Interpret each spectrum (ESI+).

add_spectrum(spectrum_id="F1", precursor_mz=512.2342, MZ=[167.070,227.091,201.112,183.102,177.055,115.039,268.082,124.040,141.055,165.091,209.081,93.070,149.060,91.055,121.065,69.034,95.050,97.029,119.086,85.029,137.096,106.029,69.071,137.060,67.055,123.044,109.102,131.049,464.155,79.055,87.045,133.049,250.070,95.086,103.055,147.080], y=[100.0,54.6,52.0,42.5,40.0,35.1,32.5,31.6,30.6,29.4,28.7,26.6,21.2,16.8,16.4,16.1,14.6,14.5,14.1,13.8,13.8,13.7,13.4,10.6,10.5,9.8,8.8,8.6,8.6,8.0,8.0,7.8,7.3,7.2,6.5,5.8], ann=["C9H11O3+","C11H15O5+","C10H17O4+","C10H15O3+","C10H9O3+","C5H7O3+","C12H14NO6+","","C7H9O3+","C10H13O2+","C11H13O4+","C7H9+","C9H9O2+","C7H7+","C8H9O+","C4H5O+","C6H7O+","C5H5O2+","C9H11+","C4H5O2+","C9H13O+","","C5H9+","C8H9O2+","C5H7+","C7H7O2+","C8H13+","C9H7O+","","C6H7+","C4H7O2+","C5H9O4+","","C7H11+","C8H7+","C10H11O+"])
Best ion formula, uncertain: C21H38NO13+. Energy setting: 27.5.

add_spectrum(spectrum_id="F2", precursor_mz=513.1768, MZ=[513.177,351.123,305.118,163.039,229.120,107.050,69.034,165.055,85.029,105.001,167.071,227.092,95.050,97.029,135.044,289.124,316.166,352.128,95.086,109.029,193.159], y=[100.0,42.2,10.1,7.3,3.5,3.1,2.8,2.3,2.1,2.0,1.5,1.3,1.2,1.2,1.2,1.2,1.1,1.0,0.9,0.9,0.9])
Neutral losses: C6H10O5 to 351.123. Small ions: 107.050 C7H7O+. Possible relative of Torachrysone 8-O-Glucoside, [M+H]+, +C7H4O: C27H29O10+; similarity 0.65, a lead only. Energy setting: 27.5.

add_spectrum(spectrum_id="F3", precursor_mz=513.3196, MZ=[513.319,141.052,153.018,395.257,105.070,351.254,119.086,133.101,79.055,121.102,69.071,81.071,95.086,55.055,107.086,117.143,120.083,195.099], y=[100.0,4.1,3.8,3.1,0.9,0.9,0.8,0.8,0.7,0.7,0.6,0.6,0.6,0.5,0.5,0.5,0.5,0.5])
Small ions: 133.101 C10H13+, 121.102 C9H13+, 119.086 C9H11+, 107.086 C8H11+, 105.070 C8H9+, 79.055 C6H7+. Energy setting: 27.5.

add_spectrum(spectrum_id="F4", precursor_mz=510.3638, MZ=[85.029,97.029,401.291,57.071,239.237,127.039,71.086,95.086,69.034,81.071,81.034,109.029,383.279,145.050,184.074,85.102,109.102,67.055,195.003,69.071,313.274,83.086,93.070,197.007,79.055,55.055,86.097,257.247,475.338,97.102,104.107,61.029,57.034,314.276,99.045,123.117], y=[100.0,43.0,35.0,28.5,26.3,22.6,21.3,19.0,18.8,17.1,16.7,16.2,16.0,15.2,12.8,11.9,10.8,9.4,9.1,8.3,8.1,7.5,7.2,7.2,6.4,6.1,5.7,5.4,5.2,4.8,4.7,4.4,4.3,4.2,3.7,3.7], ann=["C4H5O2+","C5H5O2+","C22H41O6+ (loss of C3H11NO3)","C4H9+","C16H31O+","C6H7O3+","C5H11+","C7H11+","C4H5O+","C6H9+","C5H5O+","C6H5O2+","C22H39O5+ (loss of C3H13NO4)","C6H9O4+","C9H12O4+•","C6H13+","C8H13+","C5H7+","","C5H9+","C19H37O3+ (loss of C6H15NO6)","C6H11+","C7H9+","","C6H7+","C4H7+","","C16H33O2+","","C7H13+","","C2H5O2+","C3H5O+","","",""])
Tentatively CCCCCCCCCCCCCCCC(=O)OCC1OC(OCC(O)CO)C(O)C(O)C1O or a related isomer (C25H48O9, [M+NH4]+). Energy setting: 27.5.
Possible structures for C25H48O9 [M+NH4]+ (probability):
  CCCCCCCCCCCCCCCC(=O)OCC1OC(OCC(O)CO)C(O)C(O)C1O 23%
  something else 77%

add_spectrum(spectrum_id="F5", precursor_mz=514.2286, MZ=[352.175,320.149,250.107,302.139,180.102,232.097,334.164,284.128,85.029,136.076,232.133,110.060,124.076,135.044,69.034,274.143,204.102,256.133,264.124,133.065,234.112,514.232,123.068,167.071,109.029,97.029,94.066,105.070,162.091,186.092,214.123,81.034,234.148,81.070,134.097,61.029], y=[100.0,33.8,24.8,23.1,20.4,12.4,11.5,8.6,8.0,7.7,6.8,6.6,6.2,5.9,5.6,5.2,4.9,4.6,4.6,4.3,4.1,3.9,3.8,3.8,3.6,3.5,3.3,3.3,3.3,3.2,3.2,3.1,2.9,2.6,2.6,2.4], ann=["C18H26NO6+ (loss of C6H10O5)","C17H22NO5+ (loss of C7H14O6)","C13H16NO4+","C17H20NO4+","C10H14NO2+","C13H14NO3+","","","C4H5O2+","C8H10NO+","","C6H8NO+","C7H10NO+","C8H7O2+","C4H5O+","","C12H14NO2+","C16H18NO2+","C14H18NO4+","C9H9O+","C13H16NO3+","C24H36NO11+ (precursor)","","","","","","","","","","","","","",""])
Ion C24H36NO11+, likely [M+H]+ of C24H35NO11; structure open. Energy setting: 27.5.

add_spectrum(spectrum_id="F6", precursor_mz=513.1582, MZ=[513.156,387.126,149.021,219.063,107.086,135.117,93.070,317.084,85.029,95.086,153.128,136.120,145.050,127.037,94.073,91.055,108.089,69.034,81.071,171.138,169.047,79.055,163.060,97.029,154.131,301.091,61.029,67.055,95.049,109.102,172.141], y=[100.0,17.7,11.1,7.9,5.8,5.1,4.9,4.3,3.3,2.0,1.8,1.7,1.4,1.3,1.1,1.0,1.0,0.9,0.9,0.9,0.8,0.7,0.7,0.6,0.6,0.6,0.5,0.5,0.5,0.5,0.5], ann=["C21H30NaO13+ (precursor)","C15H24NaO10+ (loss of C6H6O3)","C6H6NaO3+","C10H12NaO4+","C8H11+","C10H15+","C7H9+","","C4H5O2+","C7H11+","C10H17O+","","C6H9O4+","C4H8NaO3+","","C7H7+","","C4H5O+","C6H9+","C10H19O2+","C6H10NaO4+","","","","","","","","","",""])
[M+Na]+ of C21H30O13; probably 6'-O-beta-D-Apiofuranosylsweroside, C=CC1C(OC2OC(COC3OCC(O)(CO)C3O)C(O)C(O)C2O)OC=C2C(=O)OCCC21 or a near isomer. Likely class: Organooxygen compounds. Energy setting: 27.5.
Possible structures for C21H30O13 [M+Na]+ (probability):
  6'-O-beta-D-Apiofuranosylsweroside, C=CC1C(OC2OC(COC3OCC(O)(CO)C3O)C(O)C(O)C2O)OC=C2C(=O)OCCC21 20%
  C=CC1C(OC2OC(CO)C(O)C(O)C2OC2OCC(O)(CO)C2O)OC=C2C(=O)OCCC21 (in silico) 3%
  C=CC1C(OC2OC(COC3OCC(O)C(O)C3O)C(O)C(O)C2O)OC=C2C(=O)OCCC21 (in silico) 3%
  something else 74%

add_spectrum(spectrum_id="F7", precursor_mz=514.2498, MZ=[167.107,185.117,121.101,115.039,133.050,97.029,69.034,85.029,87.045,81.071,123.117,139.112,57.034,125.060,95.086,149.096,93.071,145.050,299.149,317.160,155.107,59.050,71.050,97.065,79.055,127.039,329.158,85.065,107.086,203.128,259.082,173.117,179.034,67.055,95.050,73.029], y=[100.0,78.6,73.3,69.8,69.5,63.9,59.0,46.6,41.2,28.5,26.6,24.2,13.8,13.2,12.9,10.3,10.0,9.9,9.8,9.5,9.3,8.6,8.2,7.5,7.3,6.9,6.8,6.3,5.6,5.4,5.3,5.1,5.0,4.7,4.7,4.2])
Tentative formulas, best first: C21H40NO13+, score 0.82. If right, neutral C21H36O13, [M+NH4]+. Under C21H40NO13+: peaks explained: 317.160 C15H25O7+, 259.082 C11H15O7+, 203.128 C10H19O4+, 185.117 C10H17O3+, 179.034 C9H7O4+, 173.117 C9H17O3+, 167.107 C10H15O2+, 155.107 C9H15O2+, 149.096 C10H13O+, 145.050 C6H9O4+, 139.112 C9H15O+, 133.050 C5H9O4+, 127.039 C6H7O3+, 125.060 C7H9O2+, 123.117 C9H15+, 121.101 C9H13+, 115.039 C5H7O3+, 107.086 C8H11+, 97.065 C6H9O+, 97.029 C5H5O2+, 95.086 C7H11+, 95.050 C6H7O+, 93.071 C7H9+, 87.045 C4H7O2+, 85.065 C5H9O+, 85.029 C4H5O2+, 81.071 C6H9+, 79.055 C6H7+, 73.029 C3H5O2+, 71.050 C4H7O+, 69.034 C4H5O+, 67.055 C5H7+, 59.050 C3H7O+, 57.034 C3H5O+. Energy setting: 27.5.

add_spectrum(spectrum_id="F8", precursor_mz=515.1764, MZ=[515.176,335.112,339.107,321.097,353.123,85.029,275.091,211.075,229.086,165.055,303.086,201.091,183.081,133.065,257.080,97.029,69.034,163.040,239.071,247.097,165.070,123.044,177.055,155.086,307.118,161.060,129.070,159.044,127.039,79.055,81.034,131.049,187.039,98.976,185.060,151.039], y=[100.0,91.4,90.3,72.1,68.5,56.2,40.6,37.0,35.8,32.1,30.9,30.7,24.8,24.4,24.0,21.4,20.9,20.9,20.2,20.1,18.7,18.1,17.0,16.4,15.5,14.0,13.3,12.7,12.3,12.2,12.1,12.0,12.0,11.0,11.0,10.8], ann=["C23H31O13+ (precursor)","C17H19O7+ (loss of C6H12O6)","C16H19O8+ (loss of C7H12O5)","C16H17O7+ (loss of C7H14O6)","C17H21O8+ (loss of C6H10O5)","C4H5O2+","","C14H11O2+","C14H13O3+","C9H9O3+","C16H15O6+","C13H13O2+","C13H11O+","C9H9O+","C15H13O4+","C5H5O2+","C4H5O+","C9H7O3+","C15H11O3+","C14H15O4+","C13H9+","C7H7O2+","C10H9O3+","C12H11+","C16H19O6+","C10H9O2+","C10H9+","C10H7O2+","C6H7O3+","C6H7+","C5H5O+","C9H7O+","C11H7O3+","","C12H9O2+","C8H7O3+"])
Ion C23H31O13+, likely [M+H]+ of C23H30O13; structure open. Energy setting: 27.5.
